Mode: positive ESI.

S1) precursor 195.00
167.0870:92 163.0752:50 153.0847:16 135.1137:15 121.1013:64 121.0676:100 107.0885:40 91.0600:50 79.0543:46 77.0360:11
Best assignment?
No confident match or formula. Elutes at 598 s.

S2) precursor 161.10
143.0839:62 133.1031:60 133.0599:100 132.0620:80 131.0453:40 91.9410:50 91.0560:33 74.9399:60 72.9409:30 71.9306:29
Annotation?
Reads as inorganic or metal-containing ion. This scan alone may not settle the call. (p = 0.78). Elutes at 597 s.

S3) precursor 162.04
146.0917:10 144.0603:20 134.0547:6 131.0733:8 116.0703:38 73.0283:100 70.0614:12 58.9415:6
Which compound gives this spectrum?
Small ions: 73.0283 C3H5O2+. Elutes at 599 s.

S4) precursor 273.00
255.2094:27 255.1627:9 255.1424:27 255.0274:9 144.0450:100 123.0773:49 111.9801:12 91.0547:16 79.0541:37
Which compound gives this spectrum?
Reads as inorganic or metal-containing ion. This scan alone may not settle the call. (p = 0.78). Elutes at 596 s.

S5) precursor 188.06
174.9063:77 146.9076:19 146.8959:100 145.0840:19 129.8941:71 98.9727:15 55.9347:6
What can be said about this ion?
Reads as inorganic or metal-containing ion. (p = 0.80). Elutes at 596 s.

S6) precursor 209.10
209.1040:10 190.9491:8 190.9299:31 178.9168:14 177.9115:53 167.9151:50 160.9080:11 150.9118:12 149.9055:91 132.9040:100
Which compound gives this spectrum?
Reads as inorganic or metal-containing ion. (p = 0.80). Elutes at 598 s.

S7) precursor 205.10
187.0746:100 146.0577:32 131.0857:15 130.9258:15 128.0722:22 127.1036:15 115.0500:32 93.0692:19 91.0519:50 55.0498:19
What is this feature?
Reads as inorganic or metal-containing ion. This scan alone may not settle the call. (p = 0.78). Elutes at 597 s.

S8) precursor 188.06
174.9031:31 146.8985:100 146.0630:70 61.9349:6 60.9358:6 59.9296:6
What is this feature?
Reads as inorganic or metal-containing ion. This scan alone may not settle the call. (p = 0.78). Elutes at 599 s.

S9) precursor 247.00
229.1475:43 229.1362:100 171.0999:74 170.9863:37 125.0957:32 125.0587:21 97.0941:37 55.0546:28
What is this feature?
Small ions: 55.0546 C4H7+. Elutes at 595 s.

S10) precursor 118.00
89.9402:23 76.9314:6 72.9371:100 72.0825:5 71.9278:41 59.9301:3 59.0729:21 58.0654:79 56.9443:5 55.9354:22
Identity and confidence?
Reads as inorganic or metal-containing ion. (p = 0.80). Elutes at 597 s.

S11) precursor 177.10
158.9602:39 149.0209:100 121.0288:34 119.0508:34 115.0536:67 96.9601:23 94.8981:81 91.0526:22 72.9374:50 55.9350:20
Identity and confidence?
Reads as inorganic or metal-containing ion. This scan alone may not settle the call. (p = 0.78). Elutes at 597 s.

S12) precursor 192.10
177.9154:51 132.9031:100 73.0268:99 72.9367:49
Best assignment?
Reads as inorganic or metal-containing ion. This scan alone may not settle the call. (p = 0.78). Elutes at 597 s.

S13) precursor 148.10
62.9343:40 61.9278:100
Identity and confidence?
Reads as inorganic or metal-containing ion. This scan alone may not settle the call. (p = 0.78). Elutes at 597 s.

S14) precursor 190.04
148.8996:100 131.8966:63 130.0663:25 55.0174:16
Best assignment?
Reads as inorganic or metal-containing ion. This scan alone may not settle the call. (p = 0.78). Elutes at 596 s.

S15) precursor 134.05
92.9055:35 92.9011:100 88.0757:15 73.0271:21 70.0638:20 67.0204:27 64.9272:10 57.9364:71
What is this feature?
Reads as inorganic or metal-containing ion. This scan alone may not settle the call. (p = 0.78). Elutes at 596 s.

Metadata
Species: Mus musculus
Acquired on: ABI Sciex 5600 TripleTOF
Study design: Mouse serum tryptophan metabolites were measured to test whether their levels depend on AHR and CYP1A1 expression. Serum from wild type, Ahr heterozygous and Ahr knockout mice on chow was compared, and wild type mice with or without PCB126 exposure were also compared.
Sample metadata: material: serum; treatment: none (chow diet); genotype: Ahr heterozygous (Ahr+/-)
Dataset: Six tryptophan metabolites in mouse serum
